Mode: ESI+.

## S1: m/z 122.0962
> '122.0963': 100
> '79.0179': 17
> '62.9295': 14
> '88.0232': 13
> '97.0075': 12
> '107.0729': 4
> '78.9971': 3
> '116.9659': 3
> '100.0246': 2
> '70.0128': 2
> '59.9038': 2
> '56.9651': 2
C8H12N+; most likely C8H11N as [M+H]+. No structure assigned. RT 9.2 min.

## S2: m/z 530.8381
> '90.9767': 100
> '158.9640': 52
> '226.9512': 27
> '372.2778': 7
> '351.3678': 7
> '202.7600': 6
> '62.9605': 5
Reads as salt cluster ion (C5H9O12Cl2Na7K+). Confidence 0.85. RT 13.4 min.

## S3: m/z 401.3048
> '345.2422': 100 C22H33O3+
> '57.0704': 15 C4H9+
> '259.1686': 14 C17H23O2+
> '299.2368': 9 C21H31O+
> '401.3062': 9 precursor
> '205.8520': 7
> '84.8637': 6
> '106.9005': 6
C26H41O3+; most likely C26H40O3 as [M+H]+. No structure assigned. Confidence 0.82. RT 10.8 min.
Candidates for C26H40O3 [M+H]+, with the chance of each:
CC(C)(C)Cc1cc(C(=O)C(C)(C)C)c(C(=O)C(C)(C)C)c(C(=O)C(C)(C)C)c1, p=13%
none of these, p=87%

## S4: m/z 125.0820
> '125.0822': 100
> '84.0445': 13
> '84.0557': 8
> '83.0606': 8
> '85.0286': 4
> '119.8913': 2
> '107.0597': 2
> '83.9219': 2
The ion is C5H9N4+. RT 13.6 min.

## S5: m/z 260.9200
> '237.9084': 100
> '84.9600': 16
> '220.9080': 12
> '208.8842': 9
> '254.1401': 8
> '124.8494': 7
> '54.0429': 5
Likely inorganic or metal-containing ion. Confidence 0.80. RT 7.1 min.

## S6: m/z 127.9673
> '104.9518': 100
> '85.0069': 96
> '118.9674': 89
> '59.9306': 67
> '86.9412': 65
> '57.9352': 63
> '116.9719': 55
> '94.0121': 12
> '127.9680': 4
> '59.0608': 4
Likely inorganic or metal-containing ion. Confidence 0.80. RT 13.9 min.

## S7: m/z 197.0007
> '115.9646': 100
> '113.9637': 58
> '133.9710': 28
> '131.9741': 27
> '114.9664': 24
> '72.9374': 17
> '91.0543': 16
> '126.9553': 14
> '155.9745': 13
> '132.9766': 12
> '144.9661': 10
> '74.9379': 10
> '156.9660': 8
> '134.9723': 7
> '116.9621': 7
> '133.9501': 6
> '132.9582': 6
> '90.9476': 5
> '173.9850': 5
Likely inorganic or metal-containing ion. Confidence 0.80. RT 14.4 min.

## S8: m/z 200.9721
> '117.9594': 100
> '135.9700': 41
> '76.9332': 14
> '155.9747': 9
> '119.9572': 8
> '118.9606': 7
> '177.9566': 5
Likely inorganic or metal-containing ion. Confidence 0.80. RT 10.2 min.

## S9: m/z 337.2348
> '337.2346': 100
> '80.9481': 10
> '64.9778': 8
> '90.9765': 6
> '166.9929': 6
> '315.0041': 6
Tentative composition C18H34NaO4+. Another ion of the same compound would help confirm this. RT 10.5 min.

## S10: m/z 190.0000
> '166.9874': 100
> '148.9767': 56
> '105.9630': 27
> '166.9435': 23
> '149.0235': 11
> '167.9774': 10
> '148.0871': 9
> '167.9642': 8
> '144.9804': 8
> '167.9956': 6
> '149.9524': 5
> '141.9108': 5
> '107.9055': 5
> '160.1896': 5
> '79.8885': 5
Likely inorganic or metal-containing ion. Confidence 0.80. RT 14.2 min.

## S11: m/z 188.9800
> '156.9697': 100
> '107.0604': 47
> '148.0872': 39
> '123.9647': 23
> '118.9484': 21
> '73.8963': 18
Likely inorganic or metal-containing ion. Confidence 0.65. RT 14.2 min.

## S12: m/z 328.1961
> '89.0597': 100 C4H9O2+
> '73.0286': 56 C3H5O2+
> '133.0858': 50 C6H13O3+
> '283.1742': 17 C12H27O7+
> '264.8731': 16
> '177.1123': 12 C8H17O4+
> '207.1232': 7 C9H19O5+
> '97.9977': 7
> '50.0222': 6
Tentatively O=COCCOCCOCCOCCOCCOCCO or a related isomer (C13H26O8, [M+NH4]+). Confidence 0.52. RT 9.9 min.
Candidates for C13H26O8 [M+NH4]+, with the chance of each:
O=COCCOCCOCCOCCOCCOCCO, p=43%
none of these, p=57%

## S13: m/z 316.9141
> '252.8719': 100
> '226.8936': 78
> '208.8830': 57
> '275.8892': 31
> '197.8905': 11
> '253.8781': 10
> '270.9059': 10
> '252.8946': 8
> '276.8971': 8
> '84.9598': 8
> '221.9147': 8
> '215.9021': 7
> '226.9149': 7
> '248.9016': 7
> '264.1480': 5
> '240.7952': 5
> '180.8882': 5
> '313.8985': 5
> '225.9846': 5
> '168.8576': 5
Likely inorganic or metal-containing ion. Confidence 0.80. RT 14.4 min.

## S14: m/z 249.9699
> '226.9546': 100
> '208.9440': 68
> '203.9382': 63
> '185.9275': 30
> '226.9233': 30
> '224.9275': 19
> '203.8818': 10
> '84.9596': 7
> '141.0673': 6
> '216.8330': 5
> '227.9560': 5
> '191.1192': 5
Likely inorganic or metal-containing ion. Confidence 0.80. RT 14.4 min.

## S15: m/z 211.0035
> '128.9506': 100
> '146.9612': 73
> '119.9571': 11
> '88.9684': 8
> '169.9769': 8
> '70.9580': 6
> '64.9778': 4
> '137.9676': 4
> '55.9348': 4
Likely inorganic or metal-containing ion. Confidence 0.80. RT 14.1 min.

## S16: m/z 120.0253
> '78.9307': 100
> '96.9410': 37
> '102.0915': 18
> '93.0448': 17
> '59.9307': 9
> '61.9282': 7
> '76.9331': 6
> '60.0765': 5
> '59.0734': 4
Likely inorganic or metal-containing ion. Confidence 0.80. RT 13.9 min.

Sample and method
MS platform: Q Exactive
Sample: run type: blank
Dataset: ONR Primary - Rat - fecal
